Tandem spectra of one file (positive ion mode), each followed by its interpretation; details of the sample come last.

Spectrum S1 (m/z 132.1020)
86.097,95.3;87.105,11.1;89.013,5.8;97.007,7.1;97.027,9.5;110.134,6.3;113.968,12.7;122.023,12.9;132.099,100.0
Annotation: Mass differences fit CH2O2 to 86.097. By mass alone: 86.097 C5H12N+. Often a marker: 86.097 (leucine or isoleucine immonium); isomers are possible. Formula candidates: C6H14NO2+ 0.22. RT 8.0 min.

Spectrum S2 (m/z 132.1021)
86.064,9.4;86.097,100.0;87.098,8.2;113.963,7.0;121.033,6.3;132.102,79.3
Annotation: Tentatively Leucine, CC(C)CC(N)C(=O)O or a related isomer (C6H13NO2, [M+H]+). Likely class: Carboxylic acids and derivatives. A better scan would help confirm this. RT 7.8 min.
Peaks:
86.097 C5H12N+
132.102 C6H14NO2+ (precursor)
Ranked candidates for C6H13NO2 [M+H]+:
Leucine, CC(C)CC(N)C(=O)O: 0.57
Isoleucine, CCC(C)C(N)C(=O)O: 0.06
other: 0.37

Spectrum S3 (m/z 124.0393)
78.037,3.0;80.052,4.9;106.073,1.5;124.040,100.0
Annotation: Ion formula C6H6NO2+; adduct and structure open. A better scan would help confirm this. RT 8.0 min.

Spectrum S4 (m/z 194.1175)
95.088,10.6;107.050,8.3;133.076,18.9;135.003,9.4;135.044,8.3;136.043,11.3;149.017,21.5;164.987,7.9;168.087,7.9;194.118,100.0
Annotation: C11H16NO2+; most likely C11H15NO2 as [M+H]+. No structure assigned. RT 7.5 min.

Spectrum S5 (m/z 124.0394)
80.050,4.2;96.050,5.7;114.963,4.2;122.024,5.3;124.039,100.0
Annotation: Ion formula C6H6NO2+; adduct and structure open. A better scan would help confirm this. RT 7.6 min.

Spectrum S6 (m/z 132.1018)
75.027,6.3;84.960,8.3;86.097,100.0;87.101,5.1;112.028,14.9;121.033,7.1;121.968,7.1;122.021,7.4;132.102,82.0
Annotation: C6H14NO2+; most likely C6H13NO2 as [M+H]+. No structure assigned. Likely class: Carboxylic acids and derivatives. A better scan would help confirm this. RT 7.9 min.
Peaks:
86.097 C5H12N+
132.102 C6H14NO2+ (precursor)
Ranked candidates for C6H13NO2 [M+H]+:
Isoleucine, CCC(C)C(N)C(=O)O: 0.13
Leucine, CC(C)CC(N)C(=O)O: 0.04
2-(propylamino)propanoic acid, CCCNC(C)C(=O)O: 0.03
other: 0.80

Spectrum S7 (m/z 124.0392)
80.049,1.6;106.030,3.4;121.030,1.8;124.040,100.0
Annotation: C6H6NO2+; most likely C6H5NO2 as [M+H]+. No structure assigned. RT 7.7 min.
Peaks:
80.049 C5H6N+
106.030 C6H4NO+
124.040 C6H6NO2+ (precursor)
Ranked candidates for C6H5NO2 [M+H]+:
nicotinic acid, O=C(O)c1cccnc1: 0.26
Isonicotinic acid, O=C(O)c1ccncc1: 0.10
2-hydroxy-4-iminocyclohexa-2,5-dien-1-one, N=C1C=CC(=O)C(O)=C1: 0.08
other: 0.56

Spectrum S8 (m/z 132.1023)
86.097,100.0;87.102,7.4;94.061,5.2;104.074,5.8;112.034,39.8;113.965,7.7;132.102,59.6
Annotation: C6H14NO2+; most likely C6H13NO2 as [M+H]+. No structure assigned. Likely class: Carboxylic acids and derivatives. A better scan would help confirm this. RT 7.8 min.
Peaks:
86.097 C5H12N+
132.102 C6H14NO2+ (precursor)
Ranked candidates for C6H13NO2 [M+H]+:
Isoleucine, CCC(C)C(N)C(=O)O: 0.12
Leucine, CC(C)CC(N)C(=O)O: 0.05
other: 0.83

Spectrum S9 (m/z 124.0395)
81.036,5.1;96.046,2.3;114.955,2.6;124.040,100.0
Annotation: Ion formula C6H6NO2+; adduct and structure open. A better scan would help confirm this. RT 8.0 min.

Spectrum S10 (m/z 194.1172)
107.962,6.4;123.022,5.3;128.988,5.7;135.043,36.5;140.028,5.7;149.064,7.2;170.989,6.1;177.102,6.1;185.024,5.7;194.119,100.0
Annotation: Tentative composition C11H16NO2+. RT 7.6 min.

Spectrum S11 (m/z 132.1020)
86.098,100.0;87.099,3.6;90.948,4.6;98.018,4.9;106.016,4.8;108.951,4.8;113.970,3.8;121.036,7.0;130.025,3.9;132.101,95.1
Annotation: C6H14NO2+; most likely C6H13NO2 as [M+H]+. No structure assigned. A better scan would help confirm this. RT 8.2 min.
Peaks:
86.098 C5H12N+
132.101 C6H14NO2+ (precursor)
Ranked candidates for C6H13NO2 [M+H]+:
Isoleucine, CCC(C)C(N)C(=O)O: 0.23
Leucine, CC(C)CC(N)C(=O)O: 0.05
other: 0.72

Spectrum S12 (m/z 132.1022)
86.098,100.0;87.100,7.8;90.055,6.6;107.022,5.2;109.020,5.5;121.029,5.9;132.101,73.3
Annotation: Tentatively Leucine, CC(C)CC(N)C(=O)O or a related isomer (C6H13NO2, [M+H]+). Likely class: Carboxylic acids and derivatives. RT 8.0 min.
Peaks:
86.098 C5H12N+
90.055 C3H8NO2+
132.101 C6H14NO2+ (precursor)
Ranked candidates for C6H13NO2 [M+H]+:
Leucine, CC(C)CC(N)C(=O)O: 0.59
Isoleucine, CCC(C)C(N)C(=O)O: 0.09
other: 0.32

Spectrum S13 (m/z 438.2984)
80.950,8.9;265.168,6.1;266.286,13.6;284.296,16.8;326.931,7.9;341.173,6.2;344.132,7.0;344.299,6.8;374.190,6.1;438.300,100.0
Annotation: Ion formula C21H45NO6P+; adduct and structure open. A better scan would help confirm this. RT 7.8 min.

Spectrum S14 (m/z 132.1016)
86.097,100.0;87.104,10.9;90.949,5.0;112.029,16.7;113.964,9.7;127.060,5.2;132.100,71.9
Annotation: Tentatively Leucine, CC(C)CC(N)C(=O)O or a related isomer (C6H13NO2, [M+H]+). Likely class: Carboxylic acids and derivatives. RT 8.1 min.
Peaks:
86.097 C5H12N+
132.100 C6H14NO2+ (precursor)
Ranked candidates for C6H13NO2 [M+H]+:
Leucine, CC(C)CC(N)C(=O)O: 0.61
Isoleucine, CCC(C)C(N)C(=O)O: 0.07
other: 0.32

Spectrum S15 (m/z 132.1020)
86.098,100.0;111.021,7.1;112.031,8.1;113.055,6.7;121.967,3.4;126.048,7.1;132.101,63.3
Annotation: C6H14NO2+; most likely C6H13NO2 as [M+H]+. No structure assigned. A better scan would help confirm this. RT 7.6 min.
Peaks:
86.098 C5H12N+
132.101 C6H14NO2+ (precursor)
Ranked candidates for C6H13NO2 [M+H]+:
Isoleucine, CCC(C)C(N)C(=O)O: 0.23
Leucine, CC(C)CC(N)C(=O)O: 0.05
other: 0.72

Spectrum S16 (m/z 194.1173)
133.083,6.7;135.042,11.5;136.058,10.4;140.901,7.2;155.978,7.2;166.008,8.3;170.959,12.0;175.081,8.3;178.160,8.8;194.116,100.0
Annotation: Ion formula C11H16NO2+; adduct and structure open. A better scan would help confirm this. RT 7.6 min.

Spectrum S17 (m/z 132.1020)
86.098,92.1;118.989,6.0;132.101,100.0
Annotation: Tentatively Leucine, CC(C)CC(N)C(=O)O or a related isomer (C6H13NO2, [M+H]+). Likely class: Carboxylic acids and derivatives. A better scan would help confirm this. RT 7.9 min.
Peaks:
86.098 C5H12N+
132.101 C6H14NO2+ (precursor)
Ranked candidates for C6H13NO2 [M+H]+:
Leucine, CC(C)CC(N)C(=O)O: 0.56
Isoleucine, CCC(C)C(N)C(=O)O: 0.08
other: 0.36

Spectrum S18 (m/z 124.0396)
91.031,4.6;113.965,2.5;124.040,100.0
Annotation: Ion formula C6H6NO2+; adduct and structure open. A better scan would help confirm this. RT 8.0 min.

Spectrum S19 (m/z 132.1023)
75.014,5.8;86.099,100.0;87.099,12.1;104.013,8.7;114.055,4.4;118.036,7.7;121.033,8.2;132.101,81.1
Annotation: Ion formula C6H14NO2+; adduct and structure open. RT 8.2 min.

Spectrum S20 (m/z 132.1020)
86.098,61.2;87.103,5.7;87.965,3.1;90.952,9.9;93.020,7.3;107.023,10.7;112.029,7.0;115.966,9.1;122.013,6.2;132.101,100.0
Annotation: Ion formula C6H14NO2+; adduct and structure open. RT 7.8 min.

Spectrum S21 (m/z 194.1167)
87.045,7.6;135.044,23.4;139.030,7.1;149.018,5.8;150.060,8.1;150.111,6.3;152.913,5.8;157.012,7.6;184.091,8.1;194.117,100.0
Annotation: Ion formula C11H16NO2+; adduct and structure open. A better scan would help confirm this. RT 8.1 min.

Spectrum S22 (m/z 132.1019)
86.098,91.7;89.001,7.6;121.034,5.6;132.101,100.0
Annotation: C6H14NO2+; most likely C6H13NO2 as [M+H]+. No structure assigned. RT 8.2 min.
Peaks:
86.098 C5H12N+
132.101 C6H14NO2+ (precursor)
Ranked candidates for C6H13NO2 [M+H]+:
Isoleucine, CCC(C)C(N)C(=O)O: 0.26
Leucine, CC(C)CC(N)C(=O)O: 0.05
other: 0.69

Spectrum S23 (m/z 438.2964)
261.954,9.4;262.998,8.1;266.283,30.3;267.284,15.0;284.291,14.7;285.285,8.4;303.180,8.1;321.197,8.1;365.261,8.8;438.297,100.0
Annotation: Ion formula C21H45NO6P+; adduct and structure open. A better scan would help confirm this. RT 7.8 min.

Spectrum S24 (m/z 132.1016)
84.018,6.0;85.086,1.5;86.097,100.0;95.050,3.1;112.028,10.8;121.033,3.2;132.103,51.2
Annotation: Tentatively Leucine, CC(C)CC(N)C(=O)O or a related isomer (C6H13NO2, [M+H]+). Likely class: Carboxylic acids and derivatives. RT 7.8 min.
Peaks:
86.097 C5H12N+
132.103 C6H14NO2+ (precursor)
Ranked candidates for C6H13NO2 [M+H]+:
Leucine, CC(C)CC(N)C(=O)O: 0.63
Isoleucine, CCC(C)C(N)C(=O)O: 0.06
other: 0.31

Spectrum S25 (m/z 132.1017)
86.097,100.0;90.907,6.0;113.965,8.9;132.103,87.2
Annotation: Tentatively Leucine, CC(C)CC(N)C(=O)O or a related isomer (C6H13NO2, [M+H]+). Likely class: Carboxylic acids and derivatives. RT 7.6 min.
Peaks:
86.097 C5H12N+
132.103 C6H14NO2+ (precursor)
Ranked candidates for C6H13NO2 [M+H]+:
Leucine, CC(C)CC(N)C(=O)O: 0.60
Isoleucine, CCC(C)C(N)C(=O)O: 0.06
other: 0.34

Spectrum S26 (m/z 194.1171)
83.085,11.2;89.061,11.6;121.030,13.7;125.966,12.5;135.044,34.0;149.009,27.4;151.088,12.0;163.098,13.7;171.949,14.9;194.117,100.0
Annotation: Ion formula C11H16NO2+; adduct and structure open. A better scan would help confirm this. RT 8.1 min.

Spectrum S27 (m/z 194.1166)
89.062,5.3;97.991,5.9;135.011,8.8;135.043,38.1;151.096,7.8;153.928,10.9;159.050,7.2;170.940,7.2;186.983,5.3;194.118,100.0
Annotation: Ion formula C11H16NO2+; adduct and structure open. A better scan would help confirm this. RT 8.1 min.

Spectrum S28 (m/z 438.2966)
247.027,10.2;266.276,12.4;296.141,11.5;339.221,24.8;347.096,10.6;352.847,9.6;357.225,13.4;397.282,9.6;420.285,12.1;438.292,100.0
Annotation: Mass differences fit H2O to 420.285. RT 7.8 min.

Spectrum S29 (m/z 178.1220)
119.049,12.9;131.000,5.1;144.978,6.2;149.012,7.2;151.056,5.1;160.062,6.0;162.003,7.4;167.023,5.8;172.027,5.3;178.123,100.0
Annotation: Ion formula C11H16NO+; adduct and structure open. A better scan would help confirm this. RT 7.8 min.

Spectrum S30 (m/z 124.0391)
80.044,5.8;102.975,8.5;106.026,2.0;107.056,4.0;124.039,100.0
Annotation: Ion formula C6H6NO2+; adduct and structure open. A better scan would help confirm this. RT 7.8 min.

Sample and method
MS platform: maXis
Run type: blank
Study: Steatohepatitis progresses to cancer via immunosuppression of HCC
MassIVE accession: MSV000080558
